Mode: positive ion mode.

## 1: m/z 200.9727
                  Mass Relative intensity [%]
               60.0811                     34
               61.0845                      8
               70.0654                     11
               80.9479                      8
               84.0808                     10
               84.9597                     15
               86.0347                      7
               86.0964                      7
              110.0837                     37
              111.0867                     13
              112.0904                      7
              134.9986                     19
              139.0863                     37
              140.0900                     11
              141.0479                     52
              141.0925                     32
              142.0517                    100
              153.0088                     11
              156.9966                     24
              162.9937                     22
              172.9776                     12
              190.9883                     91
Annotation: Probably not a sample metabolite as such: calcium adduct ion, CaC8H3NO3+. This scan alone may not settle the call. Retention 15 s.

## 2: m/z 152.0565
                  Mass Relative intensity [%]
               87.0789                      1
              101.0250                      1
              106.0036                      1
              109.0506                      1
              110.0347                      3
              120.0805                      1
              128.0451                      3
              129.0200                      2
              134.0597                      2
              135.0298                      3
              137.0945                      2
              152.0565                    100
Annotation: The ion is C5H6N5O+. Retention 18 s.

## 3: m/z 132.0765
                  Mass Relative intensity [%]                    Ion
               58.0655                     13               C3H8N+
               59.0733                      7
               60.0811                     11              C3H10N+
               73.0285                      8              C3H5O2+
               90.0548                    100             C3H8NO2+
              132.0767                     50 C4H10N3O2+ precursor
Annotation: [M+H]+ of C4H9N3O2; best candidate, uncertain: Creatine, CN(CC(=O)O)C(=N)N. Likely class: Carboxylic acids and derivatives. Retention 19 s.
Possible structures for C4H9N3O2 [M+H]+ (probability): Creatine, CN(CC(=O)O)C(=N)N (0.63); 2-carbamimidamidopropanoic acid, CC(NC(=N)N)C(=O)O (0.05); something else (0.32)

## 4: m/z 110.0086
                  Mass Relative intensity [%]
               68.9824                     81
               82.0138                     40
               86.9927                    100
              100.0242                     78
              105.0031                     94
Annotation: Probably not a sample metabolite as such: magnesium adduct ion, MgC3H4NO2+. Retention 15 s.

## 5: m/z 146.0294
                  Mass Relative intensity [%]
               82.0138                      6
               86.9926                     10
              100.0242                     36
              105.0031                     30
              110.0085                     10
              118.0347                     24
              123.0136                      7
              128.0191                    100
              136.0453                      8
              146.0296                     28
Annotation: Probably not a sample metabolite as such: magnesium adduct ion, MgC3H8NO4+. Retention 14 s.

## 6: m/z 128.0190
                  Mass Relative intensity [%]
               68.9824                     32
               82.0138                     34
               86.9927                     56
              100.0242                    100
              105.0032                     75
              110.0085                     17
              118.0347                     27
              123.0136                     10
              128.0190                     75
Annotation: Probably not a sample metabolite as such: magnesium adduct ion, MgC3H6NO3+. Retention 15 s.

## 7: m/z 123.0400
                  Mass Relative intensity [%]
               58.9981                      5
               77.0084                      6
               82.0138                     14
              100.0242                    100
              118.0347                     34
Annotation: Probably not a sample metabolite as such: magnesium adduct ion, MgC4H7N2O+. Retention 14 s.

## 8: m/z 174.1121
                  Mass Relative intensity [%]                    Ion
               57.0451                      2
               58.0654                      2               C3H8N+
               60.0559                      2
               70.0653                     13               C4H8N+
               71.0493                      3               C4H7O+
               71.0605                      3
               82.0651                      1               C5H8N+
               84.0807                      2              C5H10N+
               86.0600                     10              C4H8NO+
               87.0440                      3              C4H7O2+
               87.0632                      9
               88.0868                      2
               89.0901                      1
              103.0864                      1
              104.0704                      2            C4H10NO2+
              114.0548                     19             C5H8NO2+
              114.0911                      3             C6H12NO+
              115.0387                      2              C5H7O3+
              128.0703                      8            C6H10NO2+
              128.1067                      3             C7H14NO+
              157.0592                      1
              174.1119                    100  C8H16NO3+ precursor
Annotation: C8H16NO3+; most likely C8H15NO3 as [M+H]+. No structure assigned. Retention 17 s.

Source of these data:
Source given for the study: environmental samples
MS platform: Q Exactive
Run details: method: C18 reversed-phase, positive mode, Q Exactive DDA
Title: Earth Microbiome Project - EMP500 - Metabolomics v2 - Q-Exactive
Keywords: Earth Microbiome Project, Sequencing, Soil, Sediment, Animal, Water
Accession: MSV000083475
